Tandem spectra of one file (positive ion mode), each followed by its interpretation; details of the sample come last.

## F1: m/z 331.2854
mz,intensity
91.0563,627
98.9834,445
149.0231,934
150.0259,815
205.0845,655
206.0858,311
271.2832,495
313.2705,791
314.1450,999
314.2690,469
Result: The ion is C19H39O4+. Elutes at 2.6 min.

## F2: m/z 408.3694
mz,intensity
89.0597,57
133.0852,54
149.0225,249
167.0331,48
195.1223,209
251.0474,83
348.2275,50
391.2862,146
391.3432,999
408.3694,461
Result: Tentatively 2-[2-[2-(2-tetradecoxyethoxy)ethoxy]ethoxy]ethanol, CCCCCCCCCCCCCCOCCOCCOCCOCCO or a related isomer (C22H46O5, [M+NH4]+). Likely class: Organooxygen compounds. Confidence 0.61. Elutes at 2.7 min.
Peak formulas, by exact mass: 408.3694 C22H50NO5+ (precursor) | 391.3432 C22H47O5+ | 195.1223 C8H19O5+
Ranked candidates for C22H46O5 [M+NH4]+: 2-[2-[2-(2-tetradecoxyethoxy)ethoxy]ethoxy]ethanol, CCCCCCCCCCCCCCOCCOCCOCCOCCO (0.61) | not listed (0.39)

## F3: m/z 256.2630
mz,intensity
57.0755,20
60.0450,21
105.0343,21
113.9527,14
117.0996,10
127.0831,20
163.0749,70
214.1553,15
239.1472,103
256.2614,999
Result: Ion formula probably C16H34NO+. Elutes at 2.7 min.

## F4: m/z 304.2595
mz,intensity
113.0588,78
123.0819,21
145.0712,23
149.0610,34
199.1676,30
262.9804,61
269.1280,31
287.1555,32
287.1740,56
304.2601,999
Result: Ion formula probably C18H35NNaO+. Another ion of the same compound would help confirm this. Elutes at 2.7 min.

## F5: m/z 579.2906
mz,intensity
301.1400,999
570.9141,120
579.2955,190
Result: Ion formula probably C32H44NaO8+. Confidence 0.69. Elutes at 2.7 min.
Peak formulas, by exact mass: 579.2955 C32H44NaO8+ (precursor) | 301.1400 C16H22NaO4+

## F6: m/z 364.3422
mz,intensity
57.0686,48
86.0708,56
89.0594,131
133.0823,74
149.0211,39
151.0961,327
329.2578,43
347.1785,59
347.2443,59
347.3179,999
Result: Ion formula probably C20H46NO4+. Another ion of the same compound would help confirm this. Confidence 0.82. Elutes at 2.8 min.
Peak formulas, by exact mass: 347.3179 C20H43O4+ | 151.0961 C6H15O4+

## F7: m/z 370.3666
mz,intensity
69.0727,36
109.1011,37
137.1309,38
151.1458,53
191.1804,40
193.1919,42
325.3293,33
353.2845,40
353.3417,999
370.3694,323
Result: Likely formula C23H44O2 ([M+NH4]+, ion C23H48NO2+). Confidence 0.71. Elutes at 2.8 min.
Peak formulas, by exact mass: 370.3694 C23H48NO2+ (precursor) | 353.3417 C23H45O2+ | 191.1804 C14H23+

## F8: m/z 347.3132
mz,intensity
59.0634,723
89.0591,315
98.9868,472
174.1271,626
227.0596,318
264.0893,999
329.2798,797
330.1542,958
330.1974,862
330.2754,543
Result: Ion formula probably C20H43O4+. This scan alone may not settle the call. Elutes at 2.8 min.

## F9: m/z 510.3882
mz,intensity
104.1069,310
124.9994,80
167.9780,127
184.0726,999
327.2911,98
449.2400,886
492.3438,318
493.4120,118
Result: Tentatively the lipid LPC O-18:0 (C26H56NO6P, [M+H]+). Elutes at 2.8 min.

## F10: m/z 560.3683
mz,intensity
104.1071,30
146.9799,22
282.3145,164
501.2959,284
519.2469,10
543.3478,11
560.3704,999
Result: Likely formula C27H56NO7P ([M+Na]+, ion C27H56NNaO7P+). Confidence 0.88. Elutes at 2.8 min.
Peak formulas, by exact mass: 560.3704 C27H56NNaO7P+ (precursor) | 501.2959 C24H47NaO7P+ | 282.3145 C19H40N+ | 104.1071 C5H14NO+

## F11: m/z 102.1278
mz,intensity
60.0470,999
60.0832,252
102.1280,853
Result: Ion formula probably C6H16N+. Elutes at 2.9 min.

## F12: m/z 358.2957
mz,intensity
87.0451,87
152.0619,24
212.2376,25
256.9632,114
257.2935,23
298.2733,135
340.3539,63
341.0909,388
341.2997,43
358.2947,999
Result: Ion formula probably C20H40NO4+. Elutes at 2.9 min.

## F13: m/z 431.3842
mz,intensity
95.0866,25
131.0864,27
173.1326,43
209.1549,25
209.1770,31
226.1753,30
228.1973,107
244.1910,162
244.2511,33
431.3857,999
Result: Fragments with one fitting formula: 173.1326 C13H17+, 131.0864 C10H11+, 95.0866 C7H11+. Ranked ion formulas (unconfirmed): C24H51N2O4+, score 0.46. Elutes at 3.0 min.

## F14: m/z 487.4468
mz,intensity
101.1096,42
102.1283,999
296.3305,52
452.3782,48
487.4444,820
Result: Fragments with one fitting formula: 102.1283 C6H16N+. Ranked ion formulas (unconfirmed): C28H59N2O4+, score 0.21. Elutes at 3.1 min.

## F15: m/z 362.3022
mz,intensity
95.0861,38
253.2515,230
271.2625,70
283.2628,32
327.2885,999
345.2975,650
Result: Ranked ion formulas (unconfirmed): C18H40N3O4+, score 0.10. Elutes at 3.1 min.

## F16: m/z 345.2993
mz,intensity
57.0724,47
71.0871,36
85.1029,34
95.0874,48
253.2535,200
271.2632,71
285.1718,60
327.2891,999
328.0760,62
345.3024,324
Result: Tentatively the lipid MG 17:0 (C20H40O4, [M+H]+). This scan alone may not settle the call. Confidence 0.59. Elutes at 3.1 min.
Peak formulas, by exact mass: 345.3024 C20H41O4+ (precursor) | 327.2891 C20H39O3+ | 271.2632 C17H35O2+ | 253.2535 C17H33O+

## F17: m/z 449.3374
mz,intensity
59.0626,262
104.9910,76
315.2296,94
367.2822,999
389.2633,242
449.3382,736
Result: Ion formula probably C26H45N2O4+. Another ion of the same compound would help confirm this. Confidence 0.61. Elutes at 3.1 min.
Peak formulas, by exact mass: 449.3382 C26H45N2O4+ (precursor) | 367.2822 C22H39O4+

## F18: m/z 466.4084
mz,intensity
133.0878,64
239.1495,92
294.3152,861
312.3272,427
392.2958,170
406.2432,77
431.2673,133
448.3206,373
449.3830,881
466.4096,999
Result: Tentatively CCCCCCCCCCCCCCCOCCOCCOCCOCCOCCO or a related isomer (C25H52O6, [M+NH4]+). Elutes at 3.1 min.

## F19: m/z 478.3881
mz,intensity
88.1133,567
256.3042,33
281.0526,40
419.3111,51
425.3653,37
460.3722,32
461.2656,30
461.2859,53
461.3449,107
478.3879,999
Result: Ion formula probably C29H52NO4+. Likely class: Steroids and steroid derivatives. Confidence 0.55. Elutes at 3.1 min.
Peak formulas, by exact mass: 478.3879 C29H52NO4+ (precursor) | 88.1133 C5H14N+

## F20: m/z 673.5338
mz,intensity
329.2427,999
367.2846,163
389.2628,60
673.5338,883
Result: Ranked ion formulas (unconfirmed): C37H73N2O8+, score 0.12. Elutes at 3.2 min.

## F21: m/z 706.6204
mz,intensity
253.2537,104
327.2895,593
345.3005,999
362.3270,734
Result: Ranked ion formulas (unconfirmed): C40H84NO8+, score 0.62. Assuming C40H84NO8+: assigned ions: 362.3270 C20H44NO4+, 345.3005 C20H41O4+, 327.2895 C20H39O3+, 253.2537 C17H33O+. Elutes at 3.2 min.

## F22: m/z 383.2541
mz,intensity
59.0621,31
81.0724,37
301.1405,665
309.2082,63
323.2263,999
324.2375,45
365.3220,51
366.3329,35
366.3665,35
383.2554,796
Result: Ion formula probably C20H40KO4+. Another ion of the same compound would help confirm this. Elutes at 3.3 min.

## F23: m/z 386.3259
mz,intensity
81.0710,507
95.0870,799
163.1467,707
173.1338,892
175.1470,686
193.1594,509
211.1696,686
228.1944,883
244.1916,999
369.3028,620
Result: Ranked ion formulas (unconfirmed): C22H44NO4+, score 0.87. Assuming C22H44NO4+: main product ions: 369.3028 C22H41O4+, 244.1916 C13H26NO3+, 228.1944 C13H26NO2+, 211.1696 C13H23O2+, 193.1594 C13H21O+, 175.1470 C13H19+, 173.1338 C13H17+, 81.0710 C6H9+. Elutes at 3.3 min.

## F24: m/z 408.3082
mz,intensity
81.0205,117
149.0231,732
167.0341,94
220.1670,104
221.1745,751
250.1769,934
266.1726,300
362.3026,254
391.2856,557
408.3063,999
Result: Mass differences fit CH2O2 to 362.3026. Ranked ion formulas (unconfirmed): C22H43NNaO4+, score 0.15. Elutes at 3.3 min.

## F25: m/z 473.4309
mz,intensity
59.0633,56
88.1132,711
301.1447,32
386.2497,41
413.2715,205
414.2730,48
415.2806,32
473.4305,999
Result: Fragments with one fitting formula: 88.1132 C5H14N+. Ranked ion formulas (unconfirmed): C27H57N2O4+, score 0.16. Elutes at 3.3 min.

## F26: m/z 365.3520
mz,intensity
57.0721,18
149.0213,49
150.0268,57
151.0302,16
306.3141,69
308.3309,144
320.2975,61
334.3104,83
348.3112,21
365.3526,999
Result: Ion formula probably C23H45N2O+. Confidence 0.55. Elutes at 3.4 min.
Peak formulas, by exact mass: 365.3526 C23H45N2O+ (precursor) | 334.3104 C22H40NO+ | 308.3309 C21H42N+ | 306.3141 C21H40N+
Ranked candidates for C23H44N2O [M+H]+: N-[3-(dimethylamino)propyl]octadeca-9,12-dienamide, CCCCCC=CCC=CCCCCCCCC(=O)NCCCN(C)C (0.23) | N-[2-(methylamino)ethyl]icos-19-ynamide, C#CCCCCCCCCCCCCCCCCCC(=O)NCCNC (0.03) | not listed (0.74)

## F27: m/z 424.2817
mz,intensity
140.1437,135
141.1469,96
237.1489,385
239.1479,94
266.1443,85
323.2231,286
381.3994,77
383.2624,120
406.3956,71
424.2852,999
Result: Fragments with one fitting formula: 140.1437 C9H18N+. Elutes at 3.4 min.

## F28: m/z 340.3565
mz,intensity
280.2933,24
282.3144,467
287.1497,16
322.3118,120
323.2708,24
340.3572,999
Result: Ion formula probably C22H46NO+. This scan alone may not settle the call. Confidence 0.75. Elutes at 3.4 min.
Peak formulas, by exact mass: 340.3572 C22H46NO+ (precursor) | 282.3144 C19H40N+

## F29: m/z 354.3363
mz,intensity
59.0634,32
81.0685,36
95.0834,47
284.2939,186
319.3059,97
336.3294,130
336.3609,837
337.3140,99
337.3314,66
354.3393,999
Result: Ion formula probably C22H44NO2+. This scan alone may not settle the call. Elutes at 3.4 min.

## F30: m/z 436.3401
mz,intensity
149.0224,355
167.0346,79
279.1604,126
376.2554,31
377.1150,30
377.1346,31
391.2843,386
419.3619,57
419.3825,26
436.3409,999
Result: Likely formula C26H42O4 ([M+NH4]+, ion C26H46NO4+). Likely class: Benzene and substituted derivatives. This scan alone may not settle the call. Confidence 0.84. Elutes at 3.4 min.
Peak formulas, by exact mass: 436.3409 C26H46NO4+ (precursor) | 391.2843 C24H39O4+ | 279.1604 C16H23O4+ | 167.0346 C8H7O4+ | 149.0224 C8H5O3+

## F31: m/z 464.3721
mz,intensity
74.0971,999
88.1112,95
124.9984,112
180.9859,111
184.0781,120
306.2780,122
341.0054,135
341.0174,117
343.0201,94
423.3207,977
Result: Fragments with one fitting formula: 88.1112 C5H14N+, 74.0971 C4H12N+. Elutes at 3.4 min.

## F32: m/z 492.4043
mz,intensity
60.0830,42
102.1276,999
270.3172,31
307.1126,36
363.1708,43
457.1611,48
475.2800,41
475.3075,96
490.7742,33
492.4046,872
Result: Ion formula probably C30H54NO4+. This scan alone may not settle the call. Confidence 0.80. Elutes at 3.4 min.

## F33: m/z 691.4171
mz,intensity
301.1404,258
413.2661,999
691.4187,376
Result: The ion is C40H60NaO8+. This scan alone may not settle the call. Confidence 0.91. Elutes at 3.4 min.
Peak formulas, by exact mass: 691.4187 C40H60NaO8+ (precursor) | 301.1404 C16H22NaO4+

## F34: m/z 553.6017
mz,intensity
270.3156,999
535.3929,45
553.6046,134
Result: Ranked ion formulas (unconfirmed): C36H77N2O+, score 0.14. Elutes at 3.5 min.

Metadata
Source: Mus musculus
Study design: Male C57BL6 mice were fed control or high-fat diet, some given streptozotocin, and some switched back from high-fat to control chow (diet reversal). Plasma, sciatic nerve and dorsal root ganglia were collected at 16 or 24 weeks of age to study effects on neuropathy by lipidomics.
Treatment: control diet
Time: 24 weeks of age
Strain: C57BL/6
Material: dorsal root ganglia
Data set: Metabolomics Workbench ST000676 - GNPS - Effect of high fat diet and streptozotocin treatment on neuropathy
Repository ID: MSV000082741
